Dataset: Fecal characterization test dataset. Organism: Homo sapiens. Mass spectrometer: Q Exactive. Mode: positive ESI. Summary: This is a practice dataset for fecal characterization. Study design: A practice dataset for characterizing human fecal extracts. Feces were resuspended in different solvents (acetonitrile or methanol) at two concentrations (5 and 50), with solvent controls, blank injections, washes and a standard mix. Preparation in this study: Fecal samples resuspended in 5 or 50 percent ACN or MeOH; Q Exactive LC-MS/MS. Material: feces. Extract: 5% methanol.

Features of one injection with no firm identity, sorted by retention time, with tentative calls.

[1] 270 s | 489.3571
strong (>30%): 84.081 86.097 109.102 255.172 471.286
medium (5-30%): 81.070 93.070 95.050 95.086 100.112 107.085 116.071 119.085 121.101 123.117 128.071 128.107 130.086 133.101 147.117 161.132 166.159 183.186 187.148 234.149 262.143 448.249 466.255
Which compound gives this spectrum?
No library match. No confident formula. Fragments with one fitting formula: 166.159 C11H20N+, 161.132 C12H17+, 147.117 C11H15+, 133.101 C10H13+, 130.086 C6H12NO2+, 128.107 C7H14NO+, 128.071 C6H10NO2+, 123.117 C9H15+, 121.101 C9H13+, 119.085 C9H11+, 116.071 C5H10NO2+, 109.102 C8H13+, 107.085 C8H11+, 100.112 C6H14N+, 95.086 C7H11+, 95.050 C6H7O+, 93.070 C7H9+, 86.097 C5H12N+, 84.081 C5H10N+, 81.070 C6H9+.

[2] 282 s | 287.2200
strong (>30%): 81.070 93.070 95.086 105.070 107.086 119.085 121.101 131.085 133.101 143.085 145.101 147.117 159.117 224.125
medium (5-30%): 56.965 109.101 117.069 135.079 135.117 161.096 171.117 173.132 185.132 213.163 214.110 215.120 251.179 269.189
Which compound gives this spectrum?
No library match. No confident formula. Fragments with one fitting formula: 109.101 C8H13+, 95.086 C7H11+, 81.070 C6H9+.

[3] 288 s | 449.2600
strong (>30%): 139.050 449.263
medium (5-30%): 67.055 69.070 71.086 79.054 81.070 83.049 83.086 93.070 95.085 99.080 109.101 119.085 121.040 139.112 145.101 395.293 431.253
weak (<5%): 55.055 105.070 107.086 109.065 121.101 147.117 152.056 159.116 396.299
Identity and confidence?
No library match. Tentative formulas, best first: C22H38N2NaO6+ 0.16. Fragments with one fitting formula: 159.116 C12H15+, 147.117 C11H15+, 145.101 C11H13+, 139.112 C9H15O+, 139.050 C6H7N2O2+, 121.101 C9H13+, 119.085 C9H11+, 109.101 C8H13+, 107.086 C8H11+, 105.070 C8H9+, 99.080 C6H11O+, 95.085 C7H11+, 93.070 C7H9+, 83.086 C6H11+, 83.049 C5H7O+, 81.070 C6H9+, 79.054 C6H7+, 71.086 C5H11+, 69.070 C5H9+, 67.055 C5H7+.

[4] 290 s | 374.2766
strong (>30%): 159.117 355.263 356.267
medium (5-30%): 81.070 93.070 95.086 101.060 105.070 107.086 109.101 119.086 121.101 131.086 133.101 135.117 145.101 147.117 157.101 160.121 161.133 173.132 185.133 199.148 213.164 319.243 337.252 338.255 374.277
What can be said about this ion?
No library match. No confident formula. Fragments with one fitting formula: 173.132 C13H17+, 161.133 C12H17+, 159.117 C12H15+, 157.101 C12H13+, 147.117 C11H15+, 145.101 C11H13+, 135.117 C10H15+, 133.101 C10H13+, 131.086 C10H11+, 121.101 C9H13+, 119.086 C9H11+, 109.101 C8H13+, 107.086 C8H11+, 105.070 C8H9+, 101.060 C5H9O2+, 95.086 C7H11+, 93.070 C7H9+, 81.070 C6H9+.

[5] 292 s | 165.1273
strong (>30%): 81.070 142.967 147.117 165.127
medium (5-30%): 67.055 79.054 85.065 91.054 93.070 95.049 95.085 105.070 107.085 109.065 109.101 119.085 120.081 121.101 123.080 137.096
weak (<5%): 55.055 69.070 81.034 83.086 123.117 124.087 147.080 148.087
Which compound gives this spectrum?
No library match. No confident formula. Mass differences fit H2O to 147.117, C2H4 to 137.096, C2H6O to 119.085, C4H8 to 109.065. Fragments with one fitting formula: 147.117 C11H15+, 137.096 C9H13O+, 123.080 C8H11O+, 121.101 C9H13+, 120.081 C8H10N+, 119.085 C9H11+, 109.101 C8H13+, 109.065 C7H9O+, 107.085 C8H11+, 105.070 C8H9+, 95.085 C7H11+, 95.049 C6H7O+, 93.070 C7H9+, 91.054 C7H7+, 85.065 C5H9O+, 81.070 C6H9+, 79.054 C6H7+, 69.070 C5H9+, 67.055 C5H7+, 55.055 C4H7+.

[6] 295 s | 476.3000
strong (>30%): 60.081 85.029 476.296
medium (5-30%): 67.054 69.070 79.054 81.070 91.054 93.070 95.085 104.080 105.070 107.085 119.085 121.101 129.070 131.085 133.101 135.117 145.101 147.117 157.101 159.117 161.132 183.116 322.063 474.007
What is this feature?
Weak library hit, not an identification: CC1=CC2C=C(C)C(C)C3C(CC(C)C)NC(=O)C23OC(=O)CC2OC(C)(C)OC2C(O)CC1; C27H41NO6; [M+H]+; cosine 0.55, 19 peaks. Tentative formulas, best first: C27H42NO6+ 0.89. Under C27H42NO6+: assigned ions: 183.116 C14H15+, 161.132 C12H17+, 159.117 C12H15+, 157.101 C12H13+, 147.117 C11H15+, 145.101 C11H13+, 135.117 C10H15+, 133.101 C10H13+, 131.085 C10H11+, 129.070 C10H9+, 121.101 C9H13+, 119.085 C9H11+, 107.085 C8H11+, 105.070 C8H9+, 95.085 C7H11+, 93.070 C7H9+, 91.054 C7H7+, 85.029 C4H5O2+, 81.070 C6H9+, 79.054 C6H7+, 69.070 C5H9+, 67.054 C5H7+, 60.081 C3H10N+.

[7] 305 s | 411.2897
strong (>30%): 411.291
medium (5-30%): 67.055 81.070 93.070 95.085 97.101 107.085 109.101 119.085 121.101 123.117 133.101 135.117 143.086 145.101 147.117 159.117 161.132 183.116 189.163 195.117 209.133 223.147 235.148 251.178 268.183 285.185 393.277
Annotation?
Ion formula probably C27H39O3+. This scan alone may not settle the call.
Fragment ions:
67.055 C5H7+
81.070 C6H9+
93.070 C7H9+
95.085 C7H11+
97.101 C7H13+
107.085 C8H11+
109.101 C8H13+
119.085 C9H11+
121.101 C9H13+
123.117 C9H15+
133.101 C10H13+
135.117 C10H15+
143.086 C11H11+
145.101 C11H13+
147.117 C11H15+
159.117 C12H15+
161.132 C12H17+
183.116 C14H15+
189.163 C14H21+
195.117 C15H15+
209.133 C16H17+
223.147 C17H19+
235.148 C18H19+
285.185 C19H25O2+
393.277 C27H37O2+ (H2O lost)
411.291 C27H39O3+ precursor

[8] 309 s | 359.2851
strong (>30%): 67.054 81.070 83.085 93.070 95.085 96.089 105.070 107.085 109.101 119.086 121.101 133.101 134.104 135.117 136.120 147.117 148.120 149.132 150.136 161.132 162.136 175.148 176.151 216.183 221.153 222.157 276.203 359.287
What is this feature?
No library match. No confident formula. Fragments with one fitting formula: 149.132 C11H17+, 147.117 C11H15+, 135.117 C10H15+, 133.101 C10H13+, 121.101 C9H13+, 119.086 C9H11+, 109.101 C8H13+, 107.085 C8H11+, 105.070 C8H9+, 95.085 C7H11+, 93.070 C7H9+, 83.085 C6H11+, 81.070 C6H9+, 67.054 C5H7+.

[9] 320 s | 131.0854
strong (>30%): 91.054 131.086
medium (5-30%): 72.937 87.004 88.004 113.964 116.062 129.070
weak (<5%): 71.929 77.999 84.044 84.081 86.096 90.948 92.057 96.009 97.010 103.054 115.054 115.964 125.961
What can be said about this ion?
Ion formula probably C10H11+.

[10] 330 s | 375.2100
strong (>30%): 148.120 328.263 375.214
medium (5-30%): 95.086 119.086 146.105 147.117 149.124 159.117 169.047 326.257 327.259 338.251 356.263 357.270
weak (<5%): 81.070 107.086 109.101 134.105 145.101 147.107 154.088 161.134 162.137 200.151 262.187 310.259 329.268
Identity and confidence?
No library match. No confident formula. Fragments with one fitting formula: 159.117 C12H15+, 147.117 C11H15+, 145.101 C11H13+, 119.086 C9H11+, 109.101 C8H13+, 107.086 C8H11+, 95.086 C7H11+, 81.070 C6H9+.

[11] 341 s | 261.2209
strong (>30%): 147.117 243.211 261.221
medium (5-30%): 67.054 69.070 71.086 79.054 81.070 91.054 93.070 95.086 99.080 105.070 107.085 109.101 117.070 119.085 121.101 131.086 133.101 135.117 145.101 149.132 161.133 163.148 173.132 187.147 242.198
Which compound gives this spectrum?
A weak lead: FA 18:3, C18H30O2, [M+H-H2O]+.
Fragment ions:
67.054 C5H7+
69.070 C5H9+
71.086 C5H11+
79.054 C6H7+
81.070 C6H9+
91.054 C7H7+
93.070 C7H9+
95.086 C7H11+
99.080 C6H11O+
105.070 C8H9+
107.085 C8H11+
109.101 C8H13+
117.070 C9H9+
119.085 C9H11+
121.101 C9H13+
131.086 C10H11+
133.101 C10H13+
135.117 C10H15+
145.101 C11H13+
147.117 C11H15+
149.132 C11H17+
161.133 C12H17+
163.148 C12H19+ (C6H10O lost)
173.132 C13H17+ (C5H12O lost)
187.147 C14H19+ (C4H10O lost)
243.211 C18H27+ (H2O lost)
261.221 C18H29O+ precursor

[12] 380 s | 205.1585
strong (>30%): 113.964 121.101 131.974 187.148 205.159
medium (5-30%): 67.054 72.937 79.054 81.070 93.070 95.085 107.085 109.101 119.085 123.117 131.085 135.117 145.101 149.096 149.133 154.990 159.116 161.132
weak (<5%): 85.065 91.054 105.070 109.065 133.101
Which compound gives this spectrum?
The ion is C14H21O+.
Ranked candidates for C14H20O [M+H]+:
2-Benzylidene-1-heptanol, CCCCCC(=Cc1ccccc1)CO 0.12
not listed 0.88
Fragment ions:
67.054 C5H7+
79.054 C6H7+
81.070 C6H9+
85.065 C5H9O+
91.054 C7H7+
93.070 C7H9+
95.085 C7H11+
105.070 C8H9+
107.085 C8H11+ (C6H10O lost)
109.065 C7H9O+ (C7H12 lost)
109.101 C8H13+ (C6H8O lost)
119.085 C9H11+ (C5H10O lost)
121.101 C9H13+ (C5H8O lost)
123.117 C9H15+ (C5H6O lost)
131.085 C10H11+ (C4H10O lost)
133.101 C10H13+ (C4H8O lost)
135.117 C10H15+ (C4H6O lost)
145.101 C11H13+ (C3H8O lost)
149.096 C10H13O+ (C4H8 lost)
149.133 C11H17+ (C3H4O lost)
159.116 C12H15+ (C2H6O lost)
161.132 C12H17+ (C2H4O lost)
187.148 C14H19+ (H2O lost)
205.159 C14H21O+ precursor

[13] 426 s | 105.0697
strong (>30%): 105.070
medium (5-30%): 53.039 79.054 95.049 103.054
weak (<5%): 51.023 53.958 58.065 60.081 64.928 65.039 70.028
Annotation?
The ion is C8H9+.

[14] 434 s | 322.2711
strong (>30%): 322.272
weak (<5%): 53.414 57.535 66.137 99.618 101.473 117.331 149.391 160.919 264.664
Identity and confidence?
The ion is C18H37NNaO2+. Another ion of the same compound would help confirm this.

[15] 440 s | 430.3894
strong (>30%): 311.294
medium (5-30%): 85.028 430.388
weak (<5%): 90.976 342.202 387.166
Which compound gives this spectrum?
Ion formula probably C25H52NO4+. This scan alone may not settle the call.
Ranked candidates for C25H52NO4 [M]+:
bis(2-hydroxyethyl)-methyl-(2-octadecanoyloxyethyl)azanium, CCCCCCCCCCCCCCCCCC(=O)OCC[N+](C)(CCO)CCO 0.30
not listed 0.70
Fragment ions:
85.028 C4H5O2+
311.294 C20H39O2+
430.388 C25H52NO4+ precursor
